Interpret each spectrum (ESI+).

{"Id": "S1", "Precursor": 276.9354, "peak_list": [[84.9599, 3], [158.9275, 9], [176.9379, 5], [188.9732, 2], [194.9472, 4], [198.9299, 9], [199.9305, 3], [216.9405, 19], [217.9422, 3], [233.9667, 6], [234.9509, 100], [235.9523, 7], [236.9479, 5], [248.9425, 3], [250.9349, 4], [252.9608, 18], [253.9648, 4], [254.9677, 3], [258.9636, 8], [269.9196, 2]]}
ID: Likely inorganic or metal-containing ion. Confidence 0.80. Retention time: 64 s.

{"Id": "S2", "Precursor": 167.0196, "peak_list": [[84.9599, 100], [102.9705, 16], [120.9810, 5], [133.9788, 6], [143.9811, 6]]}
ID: Likely inorganic or metal-containing ion. Confidence 0.80. Retention time: 82 s.

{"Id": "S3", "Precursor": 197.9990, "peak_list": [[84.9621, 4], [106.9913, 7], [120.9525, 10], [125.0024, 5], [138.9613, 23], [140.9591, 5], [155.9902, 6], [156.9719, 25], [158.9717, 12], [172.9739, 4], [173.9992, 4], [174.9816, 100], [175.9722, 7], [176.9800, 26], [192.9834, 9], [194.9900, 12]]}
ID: Likely inorganic or metal-containing ion. Confidence 0.80. Retention time: 140 s.

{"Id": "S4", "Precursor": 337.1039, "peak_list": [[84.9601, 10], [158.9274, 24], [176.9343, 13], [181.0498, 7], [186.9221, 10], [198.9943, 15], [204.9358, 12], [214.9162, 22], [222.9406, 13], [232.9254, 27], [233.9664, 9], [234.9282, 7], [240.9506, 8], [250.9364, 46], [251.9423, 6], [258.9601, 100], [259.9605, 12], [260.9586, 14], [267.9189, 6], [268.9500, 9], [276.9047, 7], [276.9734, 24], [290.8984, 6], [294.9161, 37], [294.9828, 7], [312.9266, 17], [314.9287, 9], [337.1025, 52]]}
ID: Ion formula probably C18H18NaO5+. Another ion of the same compound would help confirm this. Much of the strong signal is not assigned to this ion. Retention time: 194 s.

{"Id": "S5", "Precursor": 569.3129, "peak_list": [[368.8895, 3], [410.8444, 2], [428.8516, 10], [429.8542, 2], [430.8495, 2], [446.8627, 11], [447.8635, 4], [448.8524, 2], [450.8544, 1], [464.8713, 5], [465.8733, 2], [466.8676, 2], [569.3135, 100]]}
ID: Ion formula probably C24H50NaO13+. Another ion of the same compound would help confirm this. Retention time: 198 s.

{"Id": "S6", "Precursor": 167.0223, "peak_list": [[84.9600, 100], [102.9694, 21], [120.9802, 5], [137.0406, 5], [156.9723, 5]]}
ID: Likely inorganic or metal-containing ion. Confidence 0.80. Retention time: 210 s.

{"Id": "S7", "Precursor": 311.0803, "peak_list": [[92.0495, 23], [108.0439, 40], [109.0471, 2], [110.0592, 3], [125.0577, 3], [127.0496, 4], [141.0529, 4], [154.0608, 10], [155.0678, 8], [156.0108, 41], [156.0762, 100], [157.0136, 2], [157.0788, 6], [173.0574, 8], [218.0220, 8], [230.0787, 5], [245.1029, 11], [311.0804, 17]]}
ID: Likely Sulfadimethoxine, COc1cc(NS(=O)(=O)c2ccc(N)cc2)nc(OC)n1 (C12H14N4O4S, [M+H]+). Confidence 0.79. Retention time: 230 s.
Candidates for C12H14N4O4S [M+H]+, with the chance of each: Sulfadimethoxine, COc1cc(NS(=O)(=O)c2ccc(N)cc2)nc(OC)n1: 79%; sulphamoprine, COc1cc(OC)nc(NS(=O)(=O)c2ccc(N)cc2)n1: 9%; Sulfadoxine, COc1ncnc(NS(=O)(=O)c2ccc(N)cc2)c1OC: 5%; something else: 7%
Fragment ions: 92.0495 = C6H6N+; 108.0439 = C6H6NO+; 154.0608 = C6H8N3O2+; 156.0108 = C6H6NO2S+; 156.0762 = C6H10N3O2+; 173.0574 = C6H9N2O4+; 245.1029 = C12H13N4O2+; 311.0804 = C12H15N4O4S+ precursor

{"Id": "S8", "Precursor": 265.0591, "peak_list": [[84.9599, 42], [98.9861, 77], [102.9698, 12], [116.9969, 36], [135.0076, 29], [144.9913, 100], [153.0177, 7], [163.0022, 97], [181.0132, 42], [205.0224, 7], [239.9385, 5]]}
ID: Probably not a sample metabolite as such: calcium adduct ion, CaC6H18O7Na+. Confidence 0.87. Retention time: 256 s.

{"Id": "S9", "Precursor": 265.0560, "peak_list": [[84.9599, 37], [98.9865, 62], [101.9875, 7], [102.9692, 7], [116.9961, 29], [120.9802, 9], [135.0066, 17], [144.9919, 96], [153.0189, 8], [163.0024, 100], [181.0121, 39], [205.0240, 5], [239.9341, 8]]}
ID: Probably not a sample metabolite as such: calcium adduct ion, CaC6H18O7Na+. Confidence 0.87. Retention time: 264 s.

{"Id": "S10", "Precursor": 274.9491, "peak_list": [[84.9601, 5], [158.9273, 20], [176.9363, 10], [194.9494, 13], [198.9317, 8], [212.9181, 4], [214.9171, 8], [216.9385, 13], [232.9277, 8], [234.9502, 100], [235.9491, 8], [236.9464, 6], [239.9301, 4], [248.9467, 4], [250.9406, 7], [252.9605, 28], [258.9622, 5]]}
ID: Likely inorganic or metal-containing ion. Confidence 0.80. Retention time: 268 s.

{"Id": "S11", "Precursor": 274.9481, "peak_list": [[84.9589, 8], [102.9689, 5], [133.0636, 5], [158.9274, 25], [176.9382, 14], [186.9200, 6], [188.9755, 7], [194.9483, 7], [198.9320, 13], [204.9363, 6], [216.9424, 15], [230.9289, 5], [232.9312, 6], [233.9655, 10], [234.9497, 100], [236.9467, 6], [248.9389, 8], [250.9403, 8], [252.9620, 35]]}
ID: Likely inorganic or metal-containing ion. Confidence 0.80. Retention time: 303 s.

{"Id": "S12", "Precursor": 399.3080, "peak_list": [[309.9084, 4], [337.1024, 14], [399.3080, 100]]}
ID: Composition C21H44NaO5+; not identified further. Another ion of the same compound would help confirm this. Retention time: 449 s.

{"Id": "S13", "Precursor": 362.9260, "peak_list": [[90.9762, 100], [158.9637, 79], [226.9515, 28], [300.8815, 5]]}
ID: Likely inorganic or metal-containing ion. Confidence 0.80. Retention time: 585 s.

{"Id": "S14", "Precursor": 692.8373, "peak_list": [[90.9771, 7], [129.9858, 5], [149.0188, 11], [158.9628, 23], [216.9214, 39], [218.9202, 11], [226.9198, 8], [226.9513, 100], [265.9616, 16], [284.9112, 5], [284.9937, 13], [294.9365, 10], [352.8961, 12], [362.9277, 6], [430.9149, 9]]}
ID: Likely inorganic or metal-containing ion. Confidence 0.80. Retention time: 676 s.

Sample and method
MS platform: impact
Method: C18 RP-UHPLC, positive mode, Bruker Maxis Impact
Run type: blank
Dataset: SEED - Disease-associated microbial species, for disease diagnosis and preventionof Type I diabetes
